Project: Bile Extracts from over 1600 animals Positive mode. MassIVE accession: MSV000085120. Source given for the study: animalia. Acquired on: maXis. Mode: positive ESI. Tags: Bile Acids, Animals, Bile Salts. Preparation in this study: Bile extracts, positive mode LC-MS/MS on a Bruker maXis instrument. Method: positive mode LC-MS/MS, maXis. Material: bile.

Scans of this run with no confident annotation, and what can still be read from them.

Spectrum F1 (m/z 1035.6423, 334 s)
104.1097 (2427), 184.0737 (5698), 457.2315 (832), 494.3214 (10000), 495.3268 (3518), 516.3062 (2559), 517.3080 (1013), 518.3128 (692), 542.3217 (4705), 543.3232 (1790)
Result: Tentative composition C52H97N2O14P2+. This scan alone may not settle the call. Estimated probability 0.75.
Peak formulas, by exact mass: m/z 494.3214 C24H49NO7P+; m/z 516.3062 C26H47NO7P+

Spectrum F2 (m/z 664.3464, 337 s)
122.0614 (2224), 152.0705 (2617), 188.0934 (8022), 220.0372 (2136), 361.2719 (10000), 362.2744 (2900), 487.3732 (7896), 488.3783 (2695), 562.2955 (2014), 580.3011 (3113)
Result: Likely formula C31H54NO12P ([M+H]+, ion C31H55NO12P+). This scan alone may not settle the call. Estimated probability 0.74.
Peak formulas, by exact mass: m/z 152.0705 C8H10NO2+; m/z 220.0372 C7H11NO5P+; m/z 361.2719 C23H37O3+; m/z 580.3011 C30H47NO8P+ (CH8O4 lost)
Possible structures for C31H54NO12P [M+H]+ (probability): CCCCCC=CCC=CCC=CCC=CCCCC(=O)OC(CO)COP(=O)(O)OCCNCC1(O)OCC(O)C(O)C1O (in silico): 9%; CCCCCC=CCC=CCC=CCC=CCCCC(=O)OCC(O)COP(=O)(O)OCCNCC1(O)OCC(O)C(O)C1O (in silico): 5%; not listed: 86%

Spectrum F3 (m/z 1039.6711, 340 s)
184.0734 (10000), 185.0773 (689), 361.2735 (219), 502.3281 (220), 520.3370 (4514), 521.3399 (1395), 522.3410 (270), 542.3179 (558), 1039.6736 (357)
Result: Tentative composition C52H101N2O14P2+. Likely class: Glycerophospholipids. Estimated probability 0.78.

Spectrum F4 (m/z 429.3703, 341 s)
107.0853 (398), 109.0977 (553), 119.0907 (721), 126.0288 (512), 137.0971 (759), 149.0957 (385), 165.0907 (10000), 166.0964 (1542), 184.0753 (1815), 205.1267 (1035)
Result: Tentative composition C29H49O2+. This scan alone may not settle the call. Estimated probability 0.78.
Peak formulas, by exact mass: m/z 165.0907 C10H13O2+

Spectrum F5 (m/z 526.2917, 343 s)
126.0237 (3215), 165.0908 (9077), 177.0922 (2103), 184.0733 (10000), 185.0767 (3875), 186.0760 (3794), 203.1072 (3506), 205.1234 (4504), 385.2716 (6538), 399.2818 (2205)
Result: Tentative composition C27H45NO7P+. Estimated probability 0.58.
Peak formulas, by exact mass: m/z 165.0908 C10H13O2+; m/z 186.0760 C8H12NO4+; m/z 203.1072 C13H15O2+; m/z 205.1234 C13H17O2+

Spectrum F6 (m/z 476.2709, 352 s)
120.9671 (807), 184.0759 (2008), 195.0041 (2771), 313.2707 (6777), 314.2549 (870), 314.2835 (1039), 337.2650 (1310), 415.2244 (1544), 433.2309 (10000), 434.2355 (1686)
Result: Tentatively the lipid LPE 16:0 (C21H44NO7P, [M+Na]+).

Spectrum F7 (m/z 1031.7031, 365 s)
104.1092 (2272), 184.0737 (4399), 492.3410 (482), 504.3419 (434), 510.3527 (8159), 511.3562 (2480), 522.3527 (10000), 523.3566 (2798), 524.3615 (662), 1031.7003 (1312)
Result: Tentative composition C49H106N2NaO14P2+. This ion alone may not settle the call.

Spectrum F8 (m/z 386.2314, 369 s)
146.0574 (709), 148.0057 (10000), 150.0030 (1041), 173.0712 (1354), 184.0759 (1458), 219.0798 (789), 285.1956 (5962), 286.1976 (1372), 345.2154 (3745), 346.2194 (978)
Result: Tentative composition C18H37NNaO4S+. This scan alone may not settle the call.

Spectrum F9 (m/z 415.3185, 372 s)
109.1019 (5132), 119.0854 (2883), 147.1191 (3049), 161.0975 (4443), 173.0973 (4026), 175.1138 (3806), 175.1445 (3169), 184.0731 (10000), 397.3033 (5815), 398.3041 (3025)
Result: Low-mass fragments fit 119.0854 C9H11+, 109.1019 C8H13+.

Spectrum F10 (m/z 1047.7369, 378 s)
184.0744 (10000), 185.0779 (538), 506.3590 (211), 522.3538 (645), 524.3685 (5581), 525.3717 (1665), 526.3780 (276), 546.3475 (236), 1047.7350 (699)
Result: Tentative composition C52H109N2O14P2+. Likely class: Glycerophospholipids. Estimated probability 0.80.

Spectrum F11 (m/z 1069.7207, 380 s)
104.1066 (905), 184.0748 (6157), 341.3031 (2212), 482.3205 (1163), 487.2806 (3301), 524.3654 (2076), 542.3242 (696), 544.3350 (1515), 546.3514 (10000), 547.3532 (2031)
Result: The ion is C52H108N2NaO14P2+. This ion alone may not settle the call. Much of the strong signal is not assigned to this ion.

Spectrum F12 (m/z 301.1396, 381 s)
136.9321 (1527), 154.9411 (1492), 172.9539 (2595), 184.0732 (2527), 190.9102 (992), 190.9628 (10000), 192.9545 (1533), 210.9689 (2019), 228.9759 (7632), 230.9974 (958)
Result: Tentative composition C16H22NaO4+. This scan alone may not settle the call. Much of the strong signal is not assigned to this ion.

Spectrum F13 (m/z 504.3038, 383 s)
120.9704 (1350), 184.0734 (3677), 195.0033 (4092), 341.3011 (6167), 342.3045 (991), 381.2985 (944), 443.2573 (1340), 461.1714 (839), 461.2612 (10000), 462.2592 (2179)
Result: Tentatively the lipid LPE 18:0 (C23H48NO7P, [M+Na]+). Estimated probability 0.67.
Peak formulas, by exact mass: m/z 195.0033 C3H9NaO6P+; m/z 381.2985 C21H42NaO4+; m/z 461.2612 C21H43NaO7P+ (C2H5N lost); m/z 462.2592 C20H42NNaO7P+ (C3H6 lost)

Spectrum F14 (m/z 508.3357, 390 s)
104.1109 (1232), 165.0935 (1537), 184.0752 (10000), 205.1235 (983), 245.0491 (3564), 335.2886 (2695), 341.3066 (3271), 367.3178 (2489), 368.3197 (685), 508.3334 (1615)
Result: Tentative composition C25H51NO7P+. Likely class: Glycerophospholipids. Estimated probability 0.58.
Peak formulas, by exact mass: m/z 367.3178 C23H43O3+; m/z 508.3334 precursor

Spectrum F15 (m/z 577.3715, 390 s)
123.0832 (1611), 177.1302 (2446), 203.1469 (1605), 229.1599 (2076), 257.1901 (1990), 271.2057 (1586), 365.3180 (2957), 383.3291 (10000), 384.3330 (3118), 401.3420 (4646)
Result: Mass differences fit C6H8O6 to 401.3420.
